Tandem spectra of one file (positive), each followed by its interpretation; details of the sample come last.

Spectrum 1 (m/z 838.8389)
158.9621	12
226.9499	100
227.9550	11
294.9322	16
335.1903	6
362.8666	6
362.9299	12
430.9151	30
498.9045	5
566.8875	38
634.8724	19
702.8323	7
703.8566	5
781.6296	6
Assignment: Reads as salt cluster ion (C12H8O20F6Na11+). RT = 7.5 min

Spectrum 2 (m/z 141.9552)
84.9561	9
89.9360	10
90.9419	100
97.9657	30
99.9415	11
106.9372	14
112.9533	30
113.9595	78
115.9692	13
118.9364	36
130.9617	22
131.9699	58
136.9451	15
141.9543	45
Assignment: Reads as inorganic or metal-containing ion. RT = 7.6 min

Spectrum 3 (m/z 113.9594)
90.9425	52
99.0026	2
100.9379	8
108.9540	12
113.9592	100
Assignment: Reads as inorganic or metal-containing ion. RT = 7.6 min

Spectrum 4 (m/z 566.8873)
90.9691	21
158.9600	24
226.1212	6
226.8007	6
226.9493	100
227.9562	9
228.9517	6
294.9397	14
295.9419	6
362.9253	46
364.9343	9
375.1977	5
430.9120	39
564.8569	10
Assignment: Reads as inorganic or metal-containing ion. RT = 7.5 min

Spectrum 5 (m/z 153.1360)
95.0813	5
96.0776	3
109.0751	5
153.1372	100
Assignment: Best ion formula, uncertain: C7H18N2Na+. RT = 7.5 min.
Assigned peaks: 96.0776: C4H11NNa+ loss of C3H7N | 153.1372: precursor

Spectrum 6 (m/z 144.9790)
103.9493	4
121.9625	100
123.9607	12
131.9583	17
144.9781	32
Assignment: Reads as inorganic or metal-containing ion. RT = 7.5 min

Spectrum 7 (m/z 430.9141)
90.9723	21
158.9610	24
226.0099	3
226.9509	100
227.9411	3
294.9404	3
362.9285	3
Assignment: Reads as inorganic or metal-containing ion. RT = 7.5 min

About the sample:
Mass spectrometer: maXis
Study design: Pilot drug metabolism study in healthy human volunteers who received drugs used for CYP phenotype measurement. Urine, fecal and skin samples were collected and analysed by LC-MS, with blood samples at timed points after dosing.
Run type: blank
Project: DrugMetabolism
